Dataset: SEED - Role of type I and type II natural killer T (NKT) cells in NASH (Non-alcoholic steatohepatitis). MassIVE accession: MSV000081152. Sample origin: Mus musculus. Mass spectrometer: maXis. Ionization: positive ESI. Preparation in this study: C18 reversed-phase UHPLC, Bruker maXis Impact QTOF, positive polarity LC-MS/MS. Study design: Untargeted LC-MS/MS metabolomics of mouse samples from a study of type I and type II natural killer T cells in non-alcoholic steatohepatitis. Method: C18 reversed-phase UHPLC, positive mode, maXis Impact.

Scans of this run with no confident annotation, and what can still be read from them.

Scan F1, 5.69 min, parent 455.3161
{203.1418, 33 "C14H19O+" | 187.1470, 35 "C14H19+" | 185.1309, 27 | 175.1467, 40 "C13H19+" | 173.1313, 35 "C13H17+" | 163.1481, 28 "C12H19+" | 161.1316, 29 "C12H17+" | 159.1175, 100 | 147.1158, 30 "C11H15+" | 119.0858, 28 "C9H11+"}
ID: Composition C29H43O4+; not identified further.

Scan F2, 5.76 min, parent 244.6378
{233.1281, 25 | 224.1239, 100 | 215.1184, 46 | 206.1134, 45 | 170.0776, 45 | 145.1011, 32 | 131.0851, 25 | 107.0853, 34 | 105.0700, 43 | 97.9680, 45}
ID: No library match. No formula scored well.

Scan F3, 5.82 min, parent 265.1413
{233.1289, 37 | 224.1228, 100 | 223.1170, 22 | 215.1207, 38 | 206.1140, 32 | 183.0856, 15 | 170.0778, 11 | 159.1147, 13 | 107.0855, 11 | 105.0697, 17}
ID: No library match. No formula scored well. By mass alone: 107.0855 C8H11+, 105.0697 C8H9+.

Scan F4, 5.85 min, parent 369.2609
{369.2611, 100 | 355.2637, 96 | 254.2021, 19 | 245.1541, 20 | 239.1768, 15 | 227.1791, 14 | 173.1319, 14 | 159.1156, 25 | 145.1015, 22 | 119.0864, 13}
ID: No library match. No formula scored well. By mass alone: 173.1319 C13H17+, 159.1156 C12H15+, 145.1015 C11H13+.

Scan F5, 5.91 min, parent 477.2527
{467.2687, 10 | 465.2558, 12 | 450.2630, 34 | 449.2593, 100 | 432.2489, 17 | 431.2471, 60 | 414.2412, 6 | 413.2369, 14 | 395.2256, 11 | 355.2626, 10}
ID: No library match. No formula scored well. Losses from the precursor: CH2O2 to 431.2471, CH2O2 + H2O to 413.2369.

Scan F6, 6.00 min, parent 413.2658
{413.2667, 100 "C24H38NaO4+ precursor" | 395.2966, 13 | 351.0854, 7 | 213.1636, 6 "C16H21+" | 211.1477, 12 "C16H19+" | 197.1329, 8 "C15H17+" | 183.1141, 6 | 159.1166, 7 "C12H15+" | 157.1008, 10 "C12H13+" | 145.1006, 6 "C11H13+"}
ID: Ion formula probably C24H38NaO4+.
Ranked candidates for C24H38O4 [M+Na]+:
  Apocholic acid, CC(CCC(=O)O)C1CCC2=C3CCC4CC(O)CCC4(C)C3CC(O)C21C: 0.22
  other: 0.78

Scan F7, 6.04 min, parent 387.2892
{369.2791, 94 "C25H37O2+ (loss of H2O)" | 213.1637, 51 "C16H21+" | 199.1472, 38 "C15H19+" | 173.1319, 42 "C13H17+" | 161.1316, 75 "C12H17+" | 159.1159, 100 "C12H15+" | 147.1162, 84 "C11H15+" | 135.1162, 53 "C10H15+" | 133.1007, 48 "C10H13+" | 131.0855, 36 "C10H11+"}
ID: [M+H-2H2O]+ of C25H42O5; probably COC(=O)CCC(C)C1CCC2C3C(O)C(O)C4CC(O)CCC4(C)C3CCC12C or a near isomer. Likely class: Steroids and steroid derivatives.
Ranked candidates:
  COC(=O)CCC(C)C1CCC2C3C(O)C(O)C4CC(O)CCC4(C)C3CCC12C as [M+H-2H2O]+: 0.23
  COC(=O)CCC(C)C1CCC2C3C(O)CC4(O)CC(O)CCC4(C)C3CCC12C as [M+H-2H2O]+: 0.08
  COC(=O)CCC(C)C1CCC2C3CC(=O)C4CC(O)CCC4(C)C3CCC12C as [M+H-H2O]+: 0.04
  other: 0.65

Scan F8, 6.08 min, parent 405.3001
{369.2796, 100 "C25H37O2+ (loss of 2 H2O)" | 337.2535, 35 "C24H33O+ (loss of CH8O3)" | 213.1631, 40 "C16H21+" | 173.1321, 39 "C13H17+" | 161.1323, 73 "C12H17+" | 159.1160, 83 "C12H15+" | 147.1161, 57 "C11H15+" | 145.1007, 37 "C11H13+" | 135.1162, 41 "C10H15+" | 133.1007, 44 "C10H13+"}
ID: [M+H]+ of C25H40O4; probably COC(=O)CCC(C)C1CCC2C3CC(=O)C4CC(O)CCC4(C)C3CCC12C or a near isomer. Likely class: Steroids and steroid derivatives.
Ranked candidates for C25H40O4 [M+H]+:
  COC(=O)CCC(C)C1CCC2C3C(=O)CC4CC(O)CCC4(C)C3CCC12C: 0.24
  COC(=O)CCC(C)C1CCC2C3CC(=O)C4CC(O)CCC4(C)C3CCC12C: 0.08
  other: 0.68

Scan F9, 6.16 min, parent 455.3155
{414.2687, 24 | 413.2662, 100 "C26H37O4+ (loss of C3H6)" | 187.1465, 10 | 185.1342, 10 | 175.1473, 10 "C13H19+" | 163.1470, 9 "C12H19+" | 161.1328, 12 "C12H17+" | 159.1153, 17 | 147.1180, 10 | 133.0998, 12}
ID: Composition C29H43O4+; not identified further. A better scan would help confirm this.

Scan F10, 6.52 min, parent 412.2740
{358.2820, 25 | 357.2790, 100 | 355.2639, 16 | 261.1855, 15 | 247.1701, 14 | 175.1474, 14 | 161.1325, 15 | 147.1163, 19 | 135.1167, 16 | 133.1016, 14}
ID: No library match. No formula scored well. By mass alone: 161.1325 C12H17+, 147.1163 C11H15+, 135.1167 C10H15+, 133.1016 C10H13+.

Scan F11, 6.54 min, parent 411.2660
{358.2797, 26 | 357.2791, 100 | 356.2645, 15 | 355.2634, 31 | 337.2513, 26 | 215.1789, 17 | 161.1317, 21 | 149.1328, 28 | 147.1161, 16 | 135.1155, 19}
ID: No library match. No formula scored well. By mass alone: 161.1317 C12H17+, 149.1328 C11H17+, 147.1161 C11H15+.

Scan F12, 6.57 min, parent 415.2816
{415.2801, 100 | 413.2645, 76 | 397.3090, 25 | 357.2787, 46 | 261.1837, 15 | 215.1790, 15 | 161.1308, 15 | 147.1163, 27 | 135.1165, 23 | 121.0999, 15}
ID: Composition C24H40NaO4+; not identified further.

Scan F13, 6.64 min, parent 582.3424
{357.2766, 4 "C24H37O2+" | 356.2674, 18 | 355.2632, 66 "C24H35O2+" | 252.2674, 5 "C17H34N+" | 193.0675, 9 | 192.0653, 94 "C10H10NO3+" | 175.0603, 5 | 174.0546, 71 "C10H8NO2+" | 147.0646, 11 | 146.0595, 100 "C9H8NO+"}
ID: Likely formula C34H47NO7 ([M+H]+, ion C34H48NO7+). A better scan would help confirm this.
Ranked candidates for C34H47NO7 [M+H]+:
  CC(CCC(=O)O)C1CCC2C3C(O)CC4CC(OC(=O)CC5C(=O)Nc6ccccc65)CCC4(C)C3CC(O)C12C (in silico): 0.18
  other: 0.82

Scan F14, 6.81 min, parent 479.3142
{479.3136, 100 "C29H44NaO4+ precursor" | 449.2594, 6 | 437.2654, 3 "C26H38NaO4+ (loss of C3H6)" | 431.2415, 5 | 161.1317, 3 "C12H17+" | 149.0958, 3 "C10H13O+" | 107.0844, 3 "C8H11+"}
ID: Likely formula C29H44O4 ([M+Na]+, ion C29H44NaO4+). This ion alone may not settle the call.

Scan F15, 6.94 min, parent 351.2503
{351.2494, 100 "C19H36NaO4+ precursor" | 325.1976, 3 | 311.1833, 3 | 131.0004, 5 | 123.0446, 14 "C7H7O2+"}
ID: Ion formula probably C19H36NaO4+. This ion alone may not settle the call.

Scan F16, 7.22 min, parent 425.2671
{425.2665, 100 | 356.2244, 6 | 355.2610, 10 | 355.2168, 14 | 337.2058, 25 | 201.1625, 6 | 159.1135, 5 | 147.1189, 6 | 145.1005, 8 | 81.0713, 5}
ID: Ion formula probably C25H38NaO4+. This ion alone may not settle the call.

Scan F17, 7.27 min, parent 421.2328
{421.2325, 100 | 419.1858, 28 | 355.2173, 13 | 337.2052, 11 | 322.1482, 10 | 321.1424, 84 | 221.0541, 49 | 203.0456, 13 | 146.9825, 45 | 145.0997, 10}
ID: Composition C18H39NaO7P+; not identified further. A better scan would help confirm this.

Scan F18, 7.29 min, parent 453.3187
{453.3174, 100 "C24H46NaO6+ precursor" | 177.1655, 6 | 175.1484, 7 "C13H19+" | 161.1322, 7 "C12H17+" | 159.1153, 9 | 149.0948, 7 "C10H13O+" | 147.1170, 6 "C11H15+" | 135.1142, 7 | 133.0999, 12 "C10H13+" | 115.0368, 17 "C3H8NaO3+"}
ID: Likely formula C24H46O6 ([M+Na]+, ion C24H46NaO6+). A better scan would help confirm this.

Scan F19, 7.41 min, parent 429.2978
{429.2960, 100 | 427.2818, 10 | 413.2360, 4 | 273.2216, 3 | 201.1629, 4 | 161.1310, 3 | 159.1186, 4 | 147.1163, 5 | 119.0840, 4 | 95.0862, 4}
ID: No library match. No formula scored well. By mass alone: 147.1163 C11H15+, 95.0862 C7H11+.

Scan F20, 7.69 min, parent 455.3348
{455.3340, 100 "C24H48NaO6+ precursor" | 203.1799, 7 "C15H23+" | 199.1462, 5 | 189.1638, 5 "C14H21+" | 177.1626, 9 "C13H21+" | 159.1167, 5 "C12H15+" | 149.1323, 8 "C11H17+" | 121.1011, 8 "C9H13+" | 115.0349, 11 | 95.0857, 6 "C7H11+"}
ID: Likely formula C24H48O6 ([M+Na]+, ion C24H48NaO6+). A better scan would help confirm this.

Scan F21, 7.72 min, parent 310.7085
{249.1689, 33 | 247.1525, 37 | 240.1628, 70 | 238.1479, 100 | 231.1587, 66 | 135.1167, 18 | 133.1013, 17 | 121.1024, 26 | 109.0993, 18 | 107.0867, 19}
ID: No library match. No formula scored well.

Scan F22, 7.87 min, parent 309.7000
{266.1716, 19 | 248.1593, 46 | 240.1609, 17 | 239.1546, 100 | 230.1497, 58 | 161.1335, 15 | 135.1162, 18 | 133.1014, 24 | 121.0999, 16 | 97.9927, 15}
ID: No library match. No formula scored well.

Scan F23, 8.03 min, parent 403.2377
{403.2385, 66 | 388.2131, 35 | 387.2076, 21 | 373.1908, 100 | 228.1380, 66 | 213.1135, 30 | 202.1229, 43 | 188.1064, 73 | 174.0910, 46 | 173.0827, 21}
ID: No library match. Tentative formulas, best first: C26H31N2O2+ (85% of fragment height). Under C26H31N2O2+: assigned ions: 387.2076 C25H27N2O2+, 373.1908 C24H25N2O2+, 228.1380 C15H18NO+, 202.1229 C13H16NO+, 188.1064 C12H14NO+, 174.0910 C11H12NO+.

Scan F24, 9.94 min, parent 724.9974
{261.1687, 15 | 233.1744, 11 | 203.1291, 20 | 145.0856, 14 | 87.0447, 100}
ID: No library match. No formula scored well. By mass alone: 145.0856 C7H13O3+, 87.0447 C4H7O2+.

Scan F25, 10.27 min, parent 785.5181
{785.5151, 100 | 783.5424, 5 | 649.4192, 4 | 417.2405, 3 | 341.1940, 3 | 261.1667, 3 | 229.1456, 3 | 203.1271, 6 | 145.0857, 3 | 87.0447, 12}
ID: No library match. No formula scored well. By mass alone: 145.0857 C7H13O3+, 87.0447 C4H7O2+.

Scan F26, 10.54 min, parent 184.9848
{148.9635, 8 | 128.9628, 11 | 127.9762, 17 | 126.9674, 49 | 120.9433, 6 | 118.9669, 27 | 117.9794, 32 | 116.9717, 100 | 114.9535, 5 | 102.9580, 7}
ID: Likely inorganic or metal-containing ion.

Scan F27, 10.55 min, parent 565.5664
{565.5669, 7 "C36H73N2O2+ precursor" | 327.3383, 27 | 311.3142, 22 | 310.3103, 81 "C20H40NO+" | 309.3263, 16 "C20H41N2+" | 300.3080, 6 | 299.3052, 28 "C18H39N2O+" | 283.2841, 18 | 282.2798, 100 "C18H36NO+" | 281.2971, 17}
ID: Ion formula probably C36H73N2O2+. This spectrum alone may not be enough to confirm it.
Ranked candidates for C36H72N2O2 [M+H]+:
  N-[2-(hexadecanoylamino)ethyl]octadecanamide, CCCCCCCCCCCCCCCCCC(=O)NCCNC(=O)CCCCCCCCCCCCCCC: 0.11
  CCCCCCCCCCCCCCCC(=O)NCCN(CC)C(=O)CCCCCCCCCCCCCCC (in silico): 0.05
  other: 0.84

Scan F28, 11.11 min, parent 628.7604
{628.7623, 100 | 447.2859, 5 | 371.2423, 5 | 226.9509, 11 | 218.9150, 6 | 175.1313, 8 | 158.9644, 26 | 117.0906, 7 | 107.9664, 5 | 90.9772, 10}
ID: Likely inorganic or metal-containing ion.

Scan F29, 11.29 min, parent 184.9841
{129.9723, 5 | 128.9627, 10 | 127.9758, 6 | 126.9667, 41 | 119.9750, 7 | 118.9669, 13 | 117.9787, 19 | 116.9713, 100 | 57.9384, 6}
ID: Likely inorganic or metal-containing ion.

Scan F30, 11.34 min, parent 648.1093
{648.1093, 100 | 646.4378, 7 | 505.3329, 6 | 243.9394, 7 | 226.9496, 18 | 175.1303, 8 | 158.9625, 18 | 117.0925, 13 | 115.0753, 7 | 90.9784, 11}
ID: Likely inorganic or metal-containing ion.
